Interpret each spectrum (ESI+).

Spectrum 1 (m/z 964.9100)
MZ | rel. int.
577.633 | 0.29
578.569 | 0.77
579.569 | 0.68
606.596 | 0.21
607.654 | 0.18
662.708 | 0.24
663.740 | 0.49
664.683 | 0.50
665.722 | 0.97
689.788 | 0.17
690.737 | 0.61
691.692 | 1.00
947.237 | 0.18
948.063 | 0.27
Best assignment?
Tentative composition C61H120NO6+. What was isolated is the M+2 isotope of that ion. Observed at 4408 s.

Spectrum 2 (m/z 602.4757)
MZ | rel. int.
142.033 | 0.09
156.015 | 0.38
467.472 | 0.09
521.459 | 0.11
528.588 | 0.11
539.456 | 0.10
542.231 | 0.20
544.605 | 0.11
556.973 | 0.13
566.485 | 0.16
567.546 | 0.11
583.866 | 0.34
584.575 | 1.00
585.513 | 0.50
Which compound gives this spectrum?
Tentative composition C37H64NO5+. A better scan would help confirm this. Observed at 4428 s.

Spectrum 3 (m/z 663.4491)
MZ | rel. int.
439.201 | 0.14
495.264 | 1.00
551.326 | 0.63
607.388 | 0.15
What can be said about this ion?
[M+H]+ of C42H63O4P, probably Tris(2,4-di-tert-butylphenyl)phosphate, CC(C)(C)c1ccc(OP(=O)(Oc2ccc(C(C)(C)C)cc2C(C)(C)C)Oc2ccc(C(C)(C)C)cc2C(C)(C)C)c(C(C)(C)C)c1. Class: Organic phosphoric acids and derivatives. Observed at 4415 s.
Chance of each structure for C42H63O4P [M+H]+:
- Tris(2,4-di-tert-butylphenyl)phosphate, CC(C)(C)c1ccc(OP(=O)(Oc2ccc(C(C)(C)C)cc2C(C)(C)C)Oc2ccc(C(C)(C)C)cc2C(C)(C)C)c(C(C)(C)C)c1, p=0.80
- tris(3,5-ditert-butylphenyl) phosphate, CC(C)(C)c1cc(OP(=O)(Oc2cc(C(C)(C)C)cc(C(C)(C)C)c2)Oc2cc(C(C)(C)C)cc(C(C)(C)C)c2)cc(C(C)(C)C)c1, p=0.04
- something else, p=0.16

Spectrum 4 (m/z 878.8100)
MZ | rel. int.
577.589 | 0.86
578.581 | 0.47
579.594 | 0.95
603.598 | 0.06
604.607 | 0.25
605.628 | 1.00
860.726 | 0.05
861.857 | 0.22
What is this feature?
Tentative composition C55H108NO6+. A better scan would help confirm this. Observed at 4472 s.

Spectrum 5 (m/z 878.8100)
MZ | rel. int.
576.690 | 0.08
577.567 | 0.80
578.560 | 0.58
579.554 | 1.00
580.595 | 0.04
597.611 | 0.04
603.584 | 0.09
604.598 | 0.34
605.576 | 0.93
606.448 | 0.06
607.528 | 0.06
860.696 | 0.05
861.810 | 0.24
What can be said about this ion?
Tentative composition C55H108NO6+. A better scan would help confirm this. Observed at 4414 s.

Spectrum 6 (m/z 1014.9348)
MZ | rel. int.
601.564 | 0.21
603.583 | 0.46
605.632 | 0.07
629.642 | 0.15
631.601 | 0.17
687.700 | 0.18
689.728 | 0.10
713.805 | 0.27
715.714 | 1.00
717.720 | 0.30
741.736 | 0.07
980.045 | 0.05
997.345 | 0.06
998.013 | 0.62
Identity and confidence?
Tentative composition C65H124NO6+. Class: Glycerolipids. Observed at 4405 s.

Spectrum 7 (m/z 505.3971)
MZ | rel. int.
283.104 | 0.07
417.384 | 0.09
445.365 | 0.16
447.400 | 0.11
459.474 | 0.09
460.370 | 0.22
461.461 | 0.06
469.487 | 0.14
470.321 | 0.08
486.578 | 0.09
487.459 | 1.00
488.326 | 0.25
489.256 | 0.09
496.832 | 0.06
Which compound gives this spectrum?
Tentative composition C30H53N2O4+. A better scan would help confirm this. Some main peaks are unassigned, so the spectrum may be mixed. Observed at 4401 s.

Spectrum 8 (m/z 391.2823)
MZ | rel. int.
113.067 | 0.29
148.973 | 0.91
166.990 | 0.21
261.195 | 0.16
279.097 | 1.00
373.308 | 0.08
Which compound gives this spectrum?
Tentative composition C24H39O4+. A better scan would help confirm this. Some main peaks are unassigned, so the spectrum may be mixed. Observed at 4466 s.

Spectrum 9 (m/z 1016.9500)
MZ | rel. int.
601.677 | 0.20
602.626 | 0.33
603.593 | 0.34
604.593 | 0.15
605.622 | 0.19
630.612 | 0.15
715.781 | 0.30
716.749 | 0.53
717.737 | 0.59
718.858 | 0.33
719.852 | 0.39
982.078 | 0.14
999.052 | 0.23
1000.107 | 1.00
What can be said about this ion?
Tentative composition C65H126NO6+. Observed at 4410 s.

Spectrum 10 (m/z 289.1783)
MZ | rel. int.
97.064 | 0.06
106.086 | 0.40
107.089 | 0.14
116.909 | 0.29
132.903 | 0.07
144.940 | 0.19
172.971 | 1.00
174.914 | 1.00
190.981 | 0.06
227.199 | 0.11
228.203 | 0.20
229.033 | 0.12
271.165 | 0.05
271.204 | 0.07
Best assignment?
Tentative composition C18H25O3+. This spectrum alone may not be enough to confirm it. Some main peaks are unassigned, so the spectrum may be mixed. Observed at 4486 s.

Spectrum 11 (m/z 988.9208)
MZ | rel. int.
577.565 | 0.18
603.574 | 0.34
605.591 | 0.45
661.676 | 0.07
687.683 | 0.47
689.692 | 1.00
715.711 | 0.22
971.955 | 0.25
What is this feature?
Tentative composition C63H122NO6+. A better scan would help confirm this. Observed at 4399 s.

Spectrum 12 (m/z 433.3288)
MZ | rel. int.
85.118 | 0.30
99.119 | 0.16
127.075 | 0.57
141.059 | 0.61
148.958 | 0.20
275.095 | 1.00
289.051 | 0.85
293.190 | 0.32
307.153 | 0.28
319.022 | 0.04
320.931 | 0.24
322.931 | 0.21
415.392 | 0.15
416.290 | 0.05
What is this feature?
Tentative composition C27H45O4+. Some main peaks are unassigned, so the spectrum may be mixed. Observed at 4452 s.

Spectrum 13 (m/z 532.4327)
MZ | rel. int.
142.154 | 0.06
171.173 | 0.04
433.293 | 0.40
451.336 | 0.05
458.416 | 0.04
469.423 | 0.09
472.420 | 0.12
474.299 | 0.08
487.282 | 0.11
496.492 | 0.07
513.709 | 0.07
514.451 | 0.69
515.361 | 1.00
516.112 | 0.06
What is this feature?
Tentative composition C33H58NO4+. A better scan would help confirm this. Some main peaks are unassigned, so the spectrum may be mixed. Observed at 4474 s.

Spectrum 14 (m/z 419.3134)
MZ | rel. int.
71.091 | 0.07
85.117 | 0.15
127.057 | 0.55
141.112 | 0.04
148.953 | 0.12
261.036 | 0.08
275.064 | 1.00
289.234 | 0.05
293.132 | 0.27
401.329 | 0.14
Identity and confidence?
Ion formula C26H43O4+; adduct and structure open. A better scan would help confirm this. Some main peaks are unassigned, so the spectrum may be mixed. Observed at 4478 s.

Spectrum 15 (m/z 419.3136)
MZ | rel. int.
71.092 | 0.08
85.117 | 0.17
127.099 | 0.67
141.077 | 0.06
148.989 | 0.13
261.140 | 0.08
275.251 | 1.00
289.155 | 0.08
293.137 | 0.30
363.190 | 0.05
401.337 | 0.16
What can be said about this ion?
Ion formula C26H43O4+; adduct and structure open. A better scan would help confirm this. Some main peaks are unassigned, so the spectrum may be mixed. Observed at 4419 s.

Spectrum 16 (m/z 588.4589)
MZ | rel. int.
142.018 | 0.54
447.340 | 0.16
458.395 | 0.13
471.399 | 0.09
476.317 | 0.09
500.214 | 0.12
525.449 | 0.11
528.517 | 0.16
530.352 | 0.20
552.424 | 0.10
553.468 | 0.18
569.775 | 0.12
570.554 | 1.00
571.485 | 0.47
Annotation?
Tentative composition C36H62NO5+. A better scan would help confirm this. Some main peaks are unassigned, so the spectrum may be mixed. Observed at 4406 s.

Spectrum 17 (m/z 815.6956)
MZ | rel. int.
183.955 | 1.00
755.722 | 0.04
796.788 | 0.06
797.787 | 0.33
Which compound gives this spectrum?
Tentative composition C47H96N2O6P+. Observed at 4439 s.

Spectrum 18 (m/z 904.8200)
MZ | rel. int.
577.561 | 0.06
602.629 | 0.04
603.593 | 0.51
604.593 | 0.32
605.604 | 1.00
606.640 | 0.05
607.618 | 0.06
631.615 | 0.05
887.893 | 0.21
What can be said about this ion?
Tentative composition C57H108NO6+. What was isolated is the M+2 isotope of that ion. Observed at 4420 s.

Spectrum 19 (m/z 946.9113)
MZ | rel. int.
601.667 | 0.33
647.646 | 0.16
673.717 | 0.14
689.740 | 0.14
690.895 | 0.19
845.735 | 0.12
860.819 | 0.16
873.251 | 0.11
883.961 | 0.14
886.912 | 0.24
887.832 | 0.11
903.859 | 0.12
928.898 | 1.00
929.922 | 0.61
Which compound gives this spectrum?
[M+H]+ of C61H119NO5; a weak lead is CCCCCCCCC=CCCCCCCCC(=O)OCCCCCCCCCCCCCCCCCCCCCCCC(=O)NC(CO)C(O)CCCCCCCCCCCCCCCC or something close to it. Observed at 4434 s.

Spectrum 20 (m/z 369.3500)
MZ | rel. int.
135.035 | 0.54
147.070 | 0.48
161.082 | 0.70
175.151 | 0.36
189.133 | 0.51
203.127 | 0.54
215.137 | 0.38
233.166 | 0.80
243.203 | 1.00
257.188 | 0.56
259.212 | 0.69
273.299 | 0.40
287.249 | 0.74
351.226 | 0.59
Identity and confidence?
Ion formula C27H45+; adduct and structure open. A better scan would help confirm this. Some main peaks are unassigned, so the spectrum may be mixed. Observed at 4424 s.

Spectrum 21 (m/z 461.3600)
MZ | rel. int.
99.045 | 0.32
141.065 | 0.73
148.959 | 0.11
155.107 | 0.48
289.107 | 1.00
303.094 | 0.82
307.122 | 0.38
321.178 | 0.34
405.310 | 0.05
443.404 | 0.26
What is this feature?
Ion formula C29H49O4+; adduct and structure open. A better scan would help confirm this. Some main peaks are unassigned, so the spectrum may be mixed. Observed at 4452 s.

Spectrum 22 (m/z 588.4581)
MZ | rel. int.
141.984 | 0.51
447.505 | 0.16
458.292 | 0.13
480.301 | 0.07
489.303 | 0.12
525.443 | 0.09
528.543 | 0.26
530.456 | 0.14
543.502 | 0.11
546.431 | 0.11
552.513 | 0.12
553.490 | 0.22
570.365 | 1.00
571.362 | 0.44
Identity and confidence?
Tentative composition C36H62NO5+. A better scan would help confirm this. Some main peaks are unassigned, so the spectrum may be mixed. Observed at 4470 s.

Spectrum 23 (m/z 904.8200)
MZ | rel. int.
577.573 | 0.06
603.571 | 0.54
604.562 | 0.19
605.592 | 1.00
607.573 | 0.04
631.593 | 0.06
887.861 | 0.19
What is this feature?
Tentative composition C57H108NO6+. What was isolated is the M+2 isotope of that ion. Observed at 4482 s.

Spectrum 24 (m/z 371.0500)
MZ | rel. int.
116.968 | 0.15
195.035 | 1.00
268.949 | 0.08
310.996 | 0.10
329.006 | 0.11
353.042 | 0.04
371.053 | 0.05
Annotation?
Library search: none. Tentative formulas, best first: C15H16FN2O4S2+ (96% of fragment height). Observed at 4447 s.

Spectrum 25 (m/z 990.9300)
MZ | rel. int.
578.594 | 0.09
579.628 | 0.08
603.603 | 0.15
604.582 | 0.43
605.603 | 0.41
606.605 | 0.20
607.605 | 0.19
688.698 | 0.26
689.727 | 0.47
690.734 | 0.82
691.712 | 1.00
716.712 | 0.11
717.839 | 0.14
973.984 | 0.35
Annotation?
Tentative composition C63H122NO6+. What was isolated is the M+2 isotope of that ion. Observed at 4403 s.

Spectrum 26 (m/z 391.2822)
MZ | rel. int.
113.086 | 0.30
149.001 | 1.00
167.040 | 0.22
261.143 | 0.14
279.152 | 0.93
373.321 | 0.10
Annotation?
Tentative composition C24H39O4+. A better scan would help confirm this. Some main peaks are unassigned, so the spectrum may be mixed. Observed at 4401 s.

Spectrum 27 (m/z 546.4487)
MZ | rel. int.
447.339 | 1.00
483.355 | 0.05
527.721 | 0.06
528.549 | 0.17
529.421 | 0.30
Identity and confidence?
Tentative composition C34H60NO4+. Some main peaks are unassigned, so the spectrum may be mixed. Observed at 4437 s.

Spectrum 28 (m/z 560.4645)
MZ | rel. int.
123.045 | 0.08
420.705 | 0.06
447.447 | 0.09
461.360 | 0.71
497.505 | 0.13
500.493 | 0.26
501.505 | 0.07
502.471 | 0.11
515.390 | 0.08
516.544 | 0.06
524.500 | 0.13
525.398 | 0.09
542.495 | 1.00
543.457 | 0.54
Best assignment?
Ion formula C35H62NO4+; adduct and structure open. A better scan would help confirm this. Some main peaks are unassigned, so the spectrum may be mixed. Observed at 4443 s.

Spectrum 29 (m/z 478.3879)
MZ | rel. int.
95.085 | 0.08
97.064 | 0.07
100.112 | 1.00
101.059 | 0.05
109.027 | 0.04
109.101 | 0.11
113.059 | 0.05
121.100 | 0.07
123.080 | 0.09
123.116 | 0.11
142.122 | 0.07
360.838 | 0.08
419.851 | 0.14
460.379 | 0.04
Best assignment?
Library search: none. Tentative formulas, best first: C29H52NO4+ (68% of fragment height). If right, neutral C29H51NO4, [M+H]+. Fragments with one fitting formula: 123.116 C9H15+, 121.100 C9H13+, 109.101 C8H13+, 100.112 C6H14N+, 95.085 C7H11+. Observed at 4462 s.

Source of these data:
Organism: Mus musculus
Acquired on: LTQ Orbitrap Velos
Material: lung
Method: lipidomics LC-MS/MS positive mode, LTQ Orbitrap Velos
Time: 1 days
Data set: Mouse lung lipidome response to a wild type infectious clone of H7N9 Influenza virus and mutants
